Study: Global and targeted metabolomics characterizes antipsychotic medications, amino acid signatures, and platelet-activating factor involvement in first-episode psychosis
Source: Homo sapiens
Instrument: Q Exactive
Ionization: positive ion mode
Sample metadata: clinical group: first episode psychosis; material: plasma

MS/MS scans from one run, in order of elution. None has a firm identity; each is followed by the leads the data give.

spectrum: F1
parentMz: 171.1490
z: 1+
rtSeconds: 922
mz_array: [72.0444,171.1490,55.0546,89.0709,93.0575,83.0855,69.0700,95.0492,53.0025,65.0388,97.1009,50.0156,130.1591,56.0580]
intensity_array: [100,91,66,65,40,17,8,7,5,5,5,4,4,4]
annotation: ["C3H6NO+ (C6H13N lost)","C9H19N2O+ precursor","C4H7+","C3H9N2O+ (C6H10 lost)","C6H7N+•","C6H11+ (C3H8N2O lost)","C5H9+",null,"C3HO+","C5H5+","C7H13+ (C2H6N2O lost)",null,null,null]
ID: C9H19N2O+; most likely C9H18N2O as [M+H]+. No structure assigned. (p = 0.86).
Ranked candidates for C9H18N2O [M+H]+: 0.29 3-Cyclohexyl-1,1-dimethylurea, CN(C)C(=O)NC1CCCCC1; 0.71 something else

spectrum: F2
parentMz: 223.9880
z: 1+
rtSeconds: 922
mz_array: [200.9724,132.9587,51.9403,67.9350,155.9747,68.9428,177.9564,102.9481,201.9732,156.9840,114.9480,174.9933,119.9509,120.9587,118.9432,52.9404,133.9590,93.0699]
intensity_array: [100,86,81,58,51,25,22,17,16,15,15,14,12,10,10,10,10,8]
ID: Likely inorganic or metal-containing ion. (p = 0.80)

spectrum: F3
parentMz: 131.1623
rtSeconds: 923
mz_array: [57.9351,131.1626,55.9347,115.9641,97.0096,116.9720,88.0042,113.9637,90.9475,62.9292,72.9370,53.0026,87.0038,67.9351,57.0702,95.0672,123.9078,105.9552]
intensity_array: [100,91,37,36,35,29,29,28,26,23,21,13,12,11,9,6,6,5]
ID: Likely inorganic or metal-containing ion. (p = 0.80)

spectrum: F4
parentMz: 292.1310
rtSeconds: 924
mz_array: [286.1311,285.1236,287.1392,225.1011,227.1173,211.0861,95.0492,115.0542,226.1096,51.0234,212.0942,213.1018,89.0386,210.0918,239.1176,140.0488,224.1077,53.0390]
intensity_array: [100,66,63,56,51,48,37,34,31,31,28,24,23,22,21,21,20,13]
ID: Likely metal adduct ion. (p = 0.60)

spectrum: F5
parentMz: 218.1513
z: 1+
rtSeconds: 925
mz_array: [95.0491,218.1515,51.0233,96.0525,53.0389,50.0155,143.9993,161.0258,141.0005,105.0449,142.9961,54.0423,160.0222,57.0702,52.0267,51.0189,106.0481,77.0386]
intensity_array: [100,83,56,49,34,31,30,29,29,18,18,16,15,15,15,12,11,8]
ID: Ion formula C12H21NNaO+; adduct and structure open. Another ion of the same compound would help confirm this.

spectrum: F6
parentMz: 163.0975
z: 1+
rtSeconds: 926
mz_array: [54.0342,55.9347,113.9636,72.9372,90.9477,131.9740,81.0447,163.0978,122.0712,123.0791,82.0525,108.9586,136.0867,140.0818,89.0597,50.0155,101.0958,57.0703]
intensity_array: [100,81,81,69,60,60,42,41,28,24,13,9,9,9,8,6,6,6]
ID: Ion formula C8H11N4+; adduct and structure open. Much of the strong signal is not assigned to this ion.

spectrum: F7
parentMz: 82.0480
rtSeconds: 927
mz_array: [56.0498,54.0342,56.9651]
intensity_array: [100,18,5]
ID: Ion formula C4H5N2+; adduct and structure open. What was isolated is the M+1 isotope of that ion.

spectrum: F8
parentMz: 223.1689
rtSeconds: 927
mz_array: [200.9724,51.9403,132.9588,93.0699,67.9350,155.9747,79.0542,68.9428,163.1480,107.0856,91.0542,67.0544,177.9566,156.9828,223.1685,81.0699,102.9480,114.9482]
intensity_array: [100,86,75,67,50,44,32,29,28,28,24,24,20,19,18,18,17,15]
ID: C14H23O2+; most likely C14H22O2 as [M+H]+. No structure assigned. Much of the strong signal is not assigned to this ion.
